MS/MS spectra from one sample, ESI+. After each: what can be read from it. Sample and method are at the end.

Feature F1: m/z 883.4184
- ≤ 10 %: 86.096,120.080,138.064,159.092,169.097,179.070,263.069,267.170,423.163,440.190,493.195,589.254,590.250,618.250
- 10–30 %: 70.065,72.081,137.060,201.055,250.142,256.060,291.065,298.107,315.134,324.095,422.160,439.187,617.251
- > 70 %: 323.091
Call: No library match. No formula scored well. By mass alone: 120.080 C8H10N+, 86.096 C5H12N+, 72.081 C4H10N+, 70.065 C4H8N+. Observed at 3.4 min.

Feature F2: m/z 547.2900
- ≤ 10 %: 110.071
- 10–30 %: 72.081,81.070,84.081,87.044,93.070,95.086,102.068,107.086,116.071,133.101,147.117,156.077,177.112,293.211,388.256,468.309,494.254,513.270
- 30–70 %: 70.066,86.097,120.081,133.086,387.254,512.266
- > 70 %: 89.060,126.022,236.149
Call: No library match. No formula scored well. By mass alone: 147.117 C11H15+, 133.101 C10H13+, 120.081 C8H10N+, 116.071 C5H10NO2+, 107.086 C8H11+, 95.086 C7H11+, 93.070 C7H9+, 89.060 C4H9O2+, 87.044 C4H7O2+, 86.097 C5H12N+, 84.081 C5H10N+, 81.070 C6H9+, 72.081 C4H10N+, 70.066 C4H8N+. Possible markers: 120.081 (phenylalanine immonium), 89.060 (polyethylene glycol unit), 86.097 (leucine or isoleucine immonium). Observed at 3.4 min.

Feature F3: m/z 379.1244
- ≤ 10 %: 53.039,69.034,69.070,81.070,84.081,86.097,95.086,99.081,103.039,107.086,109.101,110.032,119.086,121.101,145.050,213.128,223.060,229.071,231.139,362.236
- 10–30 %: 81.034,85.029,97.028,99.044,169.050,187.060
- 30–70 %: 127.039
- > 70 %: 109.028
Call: Likely formula C15H22O11 ([M+H]+, ion C15H23O11+). Observed at 3.4 min.
Assigned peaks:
229.071 C10H13O6+
187.060 C8H11O5+
169.050 C8H9O4+
127.039 C6H7O3+
121.101 C9H13+
119.086 C9H11+
109.101 C8H13+
109.028 C6H5O2+
107.086 C8H11+
103.039 C4H7O3+
99.044 C5H7O2+
97.028 C5H5O2+
95.086 C7H11+
85.029 C4H5O2+
81.070 C6H9+
81.034 C5H5O+
69.070 C5H9+
69.034 C4H5O+
53.039 C4H5+

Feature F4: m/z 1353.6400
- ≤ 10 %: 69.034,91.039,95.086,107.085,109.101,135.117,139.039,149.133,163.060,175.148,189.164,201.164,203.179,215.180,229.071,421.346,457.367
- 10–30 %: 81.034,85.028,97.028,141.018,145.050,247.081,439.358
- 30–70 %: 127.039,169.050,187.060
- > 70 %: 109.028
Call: Ion formula probably C63H101O31+. Observed at 3.4 min.
Assigned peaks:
457.367 C30H49O3+
439.358 C30H47O2+
421.346 C30H45O+
247.081 C10H15O7+
229.071 C10H13O6+
215.180 C16H23+
203.179 C15H23+
201.164 C15H21+
189.164 C14H21+
187.060 C8H11O5+
175.148 C13H19+
169.050 C8H9O4+
163.060 C6H11O5+
149.133 C11H17+
145.050 C6H9O4+
141.018 C6H5O4+
139.039 C7H7O3+
135.117 C10H15+
127.039 C6H7O3+
109.101 C8H13+
109.028 C6H5O2+
107.085 C8H11+
97.028 C5H5O2+
95.086 C7H11+
91.039 C3H7O3+
85.028 C4H5O2+
81.034 C5H5O+
69.034 C4H5O+

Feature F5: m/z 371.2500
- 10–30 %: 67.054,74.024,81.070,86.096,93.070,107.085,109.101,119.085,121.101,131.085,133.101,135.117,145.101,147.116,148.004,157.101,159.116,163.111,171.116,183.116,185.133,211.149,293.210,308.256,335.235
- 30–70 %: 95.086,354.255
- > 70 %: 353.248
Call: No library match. No formula scored well. By mass alone: 157.101 C12H13+, 147.116 C11H15+, 145.101 C11H13+, 135.117 C10H15+, 133.101 C10H13+, 121.101 C9H13+, 119.085 C9H11+, 109.101 C8H13+, 107.085 C8H11+, 95.086 C7H11+, 93.070 C7H9+, 86.096 C5H12N+, 81.070 C6H9+, 74.024 C2H4NO2+, 67.054 C5H7+. Possible markers: 86.096 (leucine or isoleucine immonium). Observed at 3.4 min.

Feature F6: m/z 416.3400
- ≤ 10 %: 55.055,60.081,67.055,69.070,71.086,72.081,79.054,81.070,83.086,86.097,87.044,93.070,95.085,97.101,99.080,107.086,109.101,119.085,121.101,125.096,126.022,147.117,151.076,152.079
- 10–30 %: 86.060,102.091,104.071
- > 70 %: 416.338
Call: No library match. No formula scored well. By mass alone: 147.117 C11H15+, 121.101 C9H13+, 119.085 C9H11+, 109.101 C8H13+, 107.086 C8H11+, 104.071 C4H10NO2+, 97.101 C7H13+, 95.085 C7H11+, 93.070 C7H9+, 87.044 C4H7O2+, 86.097 C5H12N+, 86.060 C4H8NO+, 83.086 C6H11+, 81.070 C6H9+, 79.054 C6H7+, 72.081 C4H10N+, 71.086 C5H11+, 69.070 C5H9+, 67.055 C5H7+, 60.081 C3H10N+, 55.055 C4H7+. Observed at 3.4 min.

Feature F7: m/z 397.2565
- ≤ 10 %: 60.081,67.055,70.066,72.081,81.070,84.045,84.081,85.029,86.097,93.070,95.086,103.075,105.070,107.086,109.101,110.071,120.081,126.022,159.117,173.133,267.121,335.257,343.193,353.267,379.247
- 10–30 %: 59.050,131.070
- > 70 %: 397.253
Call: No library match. No formula scored well. Mass differences fit H2O to 379.247. By mass alone: 173.133 C13H17+, 159.117 C12H15+, 120.081 C8H10N+, 109.101 C8H13+, 107.086 C8H11+, 105.070 C8H9+, 95.086 C7H11+, 93.070 C7H9+, 86.097 C5H12N+, 85.029 C4H5O2+, 84.081 C5H10N+, 84.045 C4H6NO+, 81.070 C6H9+, 72.081 C4H10N+, 70.066 C4H8N+, 67.055 C5H7+, 60.081 C3H10N+, 59.050 C3H7O+. Possible markers: 86.097 (leucine or isoleucine immonium), 85.029 (the acylcarnitine marker), 70.066 (proline immonium). Observed at 3.4 min.

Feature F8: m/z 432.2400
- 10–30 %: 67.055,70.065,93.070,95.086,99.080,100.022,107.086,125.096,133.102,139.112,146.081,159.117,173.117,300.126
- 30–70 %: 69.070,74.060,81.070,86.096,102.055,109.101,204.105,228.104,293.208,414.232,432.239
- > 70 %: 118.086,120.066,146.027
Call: Ion formula probably C21H38NO6S+. This scan alone may not settle the call. Observed at 3.4 min.
Assigned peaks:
432.239 C21H38NO6S+ (precursor)
414.232 C21H36NO5S+ loss of H2O
300.126 C14H22NO4S+
228.104 C11H18NO2S+
204.105 C9H18NO2S+
173.117 C9H17O3+
159.117 C12H15+
146.081 C6H12NO3+
146.027 C5H8NO2S+
139.112 C9H15O+
133.102 C10H13+
125.096 C8H13O+
120.066 C4H10NO3+
118.086 C5H12NO2+
109.101 C8H13+
107.086 C8H11+
102.055 C4H8NO2+
100.022 C4H6NS+
99.080 C6H11O+
95.086 C7H11+
93.070 C7H9+
86.096 C5H12N+
81.070 C6H9+
74.060 C3H8NO+
70.065 C4H8N+
69.070 C5H9+
67.055 C5H7+

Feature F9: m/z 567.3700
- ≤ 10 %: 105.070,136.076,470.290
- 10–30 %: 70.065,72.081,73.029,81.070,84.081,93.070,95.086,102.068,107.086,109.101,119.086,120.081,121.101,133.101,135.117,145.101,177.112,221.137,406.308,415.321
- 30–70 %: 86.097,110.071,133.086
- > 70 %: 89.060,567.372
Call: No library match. No formula scored well. By mass alone: 145.101 C11H13+, 136.076 C8H10NO+, 135.117 C10H15+, 133.101 C10H13+, 121.101 C9H13+, 120.081 C8H10N+, 119.086 C9H11+, 109.101 C8H13+, 107.086 C8H11+, 105.070 C8H9+, 95.086 C7H11+, 93.070 C7H9+, 89.060 C4H9O2+, 86.097 C5H12N+, 84.081 C5H10N+, 81.070 C6H9+, 73.029 C3H5O2+, 72.081 C4H10N+, 70.065 C4H8N+. Possible markers: 89.060 (polyethylene glycol unit), 86.097 (leucine or isoleucine immonium), 70.065 (proline immonium). Observed at 3.4 min.

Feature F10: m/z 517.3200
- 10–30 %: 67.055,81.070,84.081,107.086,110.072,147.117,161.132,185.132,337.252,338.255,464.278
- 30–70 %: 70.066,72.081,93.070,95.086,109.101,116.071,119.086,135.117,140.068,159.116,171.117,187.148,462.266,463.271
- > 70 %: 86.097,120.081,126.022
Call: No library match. No formula scored well. By mass alone: 171.117 C13H15+, 161.132 C12H17+, 159.116 C12H15+, 147.117 C11H15+, 135.117 C10H15+, 120.081 C8H10N+, 119.086 C9H11+, 116.071 C5H10NO2+, 109.101 C8H13+, 107.086 C8H11+, 95.086 C7H11+, 93.070 C7H9+, 86.097 C5H12N+, 84.081 C5H10N+, 81.070 C6H9+, 72.081 C4H10N+, 70.066 C4H8N+, 67.055 C5H7+. Possible markers: 120.081 (phenylalanine immonium), 86.097 (leucine or isoleucine immonium), 84.081 (lysine or pipecolate immonium). Observed at 3.4 min.

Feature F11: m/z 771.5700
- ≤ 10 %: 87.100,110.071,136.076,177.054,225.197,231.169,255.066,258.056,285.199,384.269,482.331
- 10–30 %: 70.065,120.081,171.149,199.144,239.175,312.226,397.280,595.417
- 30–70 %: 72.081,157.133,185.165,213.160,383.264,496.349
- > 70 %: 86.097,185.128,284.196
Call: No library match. No formula scored well. By mass alone: 120.081 C8H10N+, 86.097 C5H12N+, 72.081 C4H10N+, 70.065 C4H8N+. Possible markers: 86.097 (leucine or isoleucine immonium). Observed at 3.4 min.

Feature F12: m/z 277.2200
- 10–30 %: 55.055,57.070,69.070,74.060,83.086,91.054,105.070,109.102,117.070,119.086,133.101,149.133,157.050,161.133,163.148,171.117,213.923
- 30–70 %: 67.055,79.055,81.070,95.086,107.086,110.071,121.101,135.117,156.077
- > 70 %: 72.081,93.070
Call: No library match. No formula scored well. By mass alone: 74.060 C3H8NO+, 72.081 C4H10N+, 69.070 C5H9+, 67.055 C5H7+, 57.070 C4H9+, 55.055 C4H7+. Observed at 3.4 min.

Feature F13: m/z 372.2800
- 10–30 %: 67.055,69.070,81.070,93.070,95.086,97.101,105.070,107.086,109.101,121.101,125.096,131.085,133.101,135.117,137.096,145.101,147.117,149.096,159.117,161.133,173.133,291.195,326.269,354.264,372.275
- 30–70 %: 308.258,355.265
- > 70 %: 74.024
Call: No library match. No formula scored well. By mass alone: 161.133 C12H17+, 159.117 C12H15+, 147.117 C11H15+, 145.101 C11H13+, 135.117 C10H15+, 133.101 C10H13+, 131.085 C10H11+, 121.101 C9H13+, 109.101 C8H13+, 107.086 C8H11+, 105.070 C8H9+, 97.101 C7H13+, 95.086 C7H11+, 93.070 C7H9+, 81.070 C6H9+, 74.024 C2H4NO2+, 69.070 C5H9+, 67.055 C5H7+. Observed at 3.4 min.

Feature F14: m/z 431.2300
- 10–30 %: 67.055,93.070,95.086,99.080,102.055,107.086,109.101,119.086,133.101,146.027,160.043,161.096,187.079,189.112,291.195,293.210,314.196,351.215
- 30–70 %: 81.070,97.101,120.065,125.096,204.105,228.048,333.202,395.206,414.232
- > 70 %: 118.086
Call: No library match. No formula scored well. By mass alone: 133.101 C10H13+, 120.065 C4H10NO3+, 119.086 C9H11+, 118.086 C5H12NO2+, 109.101 C8H13+, 107.086 C8H11+, 102.055 C4H8NO2+, 97.101 C7H13+, 95.086 C7H11+, 93.070 C7H9+, 81.070 C6H9+, 67.055 C5H7+. Observed at 3.5 min.

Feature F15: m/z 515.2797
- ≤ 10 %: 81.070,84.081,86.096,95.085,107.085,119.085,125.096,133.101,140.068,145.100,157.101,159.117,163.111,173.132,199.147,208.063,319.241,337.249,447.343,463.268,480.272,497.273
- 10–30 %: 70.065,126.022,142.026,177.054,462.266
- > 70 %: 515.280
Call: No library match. No formula scored well. By mass alone: 173.132 C13H17+, 159.117 C12H15+, 157.101 C12H13+, 133.101 C10H13+, 119.085 C9H11+, 107.085 C8H11+, 95.085 C7H11+, 86.096 C5H12N+, 84.081 C5H10N+, 81.070 C6H9+, 70.065 C4H8N+. Possible markers: 86.096 (leucine or isoleucine immonium), 70.065 (proline immonium). Observed at 3.5 min.

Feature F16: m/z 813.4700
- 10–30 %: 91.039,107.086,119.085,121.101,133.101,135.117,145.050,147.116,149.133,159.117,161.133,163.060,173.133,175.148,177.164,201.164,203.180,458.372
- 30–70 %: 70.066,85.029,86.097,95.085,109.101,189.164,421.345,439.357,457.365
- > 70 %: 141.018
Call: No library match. No formula scored well. By mass alone: 173.133 C13H17+, 161.133 C12H17+, 159.117 C12H15+, 149.133 C11H17+, 147.116 C11H15+, 135.117 C10H15+, 133.101 C10H13+, 121.101 C9H13+, 119.085 C9H11+, 109.101 C8H13+, 107.086 C8H11+, 95.085 C7H11+, 91.039 C3H7O3+, 86.097 C5H12N+, 85.029 C4H5O2+, 70.066 C4H8N+. Possible markers: 86.097 (leucine or isoleucine immonium), 70.066 (proline immonium). Observed at 3.5 min.

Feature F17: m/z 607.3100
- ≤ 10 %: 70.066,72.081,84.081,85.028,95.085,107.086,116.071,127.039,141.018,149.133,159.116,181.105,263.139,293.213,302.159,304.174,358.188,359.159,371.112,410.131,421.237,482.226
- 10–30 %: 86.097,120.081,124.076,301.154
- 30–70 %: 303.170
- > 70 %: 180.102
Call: Likely formula C33H42N4O7 ([M+H]+, ion C33H43N4O7+). Class: Tetrapyrroles and derivatives. Observed at 3.5 min.
Assigned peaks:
303.170 C17H23N2O3+
301.154 C17H21N2O3+
180.102 C10H14NO2+
141.018 C6H5O4+
124.076 C7H10NO+
120.081 C8H10N+
86.097 C5H12N+

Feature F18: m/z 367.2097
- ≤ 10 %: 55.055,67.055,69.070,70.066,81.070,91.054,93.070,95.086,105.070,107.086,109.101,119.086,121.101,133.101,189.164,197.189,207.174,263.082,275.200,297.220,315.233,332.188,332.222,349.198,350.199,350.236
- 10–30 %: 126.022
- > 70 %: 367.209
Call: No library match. No formula scored well. Mass differences fit H2O to 349.198. By mass alone: 133.101 C10H13+, 121.101 C9H13+, 119.086 C9H11+, 109.101 C8H13+, 107.086 C8H11+, 105.070 C8H9+, 95.086 C7H11+, 93.070 C7H9+, 91.054 C7H7+, 81.070 C6H9+, 70.066 C4H8N+, 69.070 C5H9+, 67.055 C5H7+, 55.055 C4H7+. Observed at 3.5 min.

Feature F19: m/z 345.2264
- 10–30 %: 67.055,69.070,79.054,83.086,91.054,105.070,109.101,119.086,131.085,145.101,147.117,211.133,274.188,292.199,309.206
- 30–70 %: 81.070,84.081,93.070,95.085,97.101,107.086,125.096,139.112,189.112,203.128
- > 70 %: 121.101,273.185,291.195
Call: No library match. No formula scored well. Mass differences fit 2 H2O to 309.206, 3 H2O to 291.195. By mass alone: 147.117 C11H15+, 145.101 C11H13+, 131.085 C10H11+, 121.101 C9H13+, 119.086 C9H11+, 109.101 C8H13+, 107.086 C8H11+, 105.070 C8H9+, 97.101 C7H13+, 95.085 C7H11+, 93.070 C7H9+, 91.054 C7H7+, 84.081 C5H10N+, 83.086 C6H11+, 81.070 C6H9+, 79.054 C6H7+, 69.070 C5H9+, 67.055 C5H7+. Possible markers: 91.054 (benzyl or tropylium), 84.081 (lysine or pipecolate immonium). Observed at 3.5 min.

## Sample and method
Sample origin: Mus musculus
Instrument: Q Exactive
Preparation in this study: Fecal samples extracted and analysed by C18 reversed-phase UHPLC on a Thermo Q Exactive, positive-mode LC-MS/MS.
Strain: C57BL/6N
Material: feces
Treatment: sleep disruption
Medium: regular chow diet
Time: day 2 of sleep disruption
Method: C18 RP UHPLC, Q Exactive, positive mode
Latitude and longitude as deposited: 42.06 N, 87.67 W
Title: ONR MouseStudy
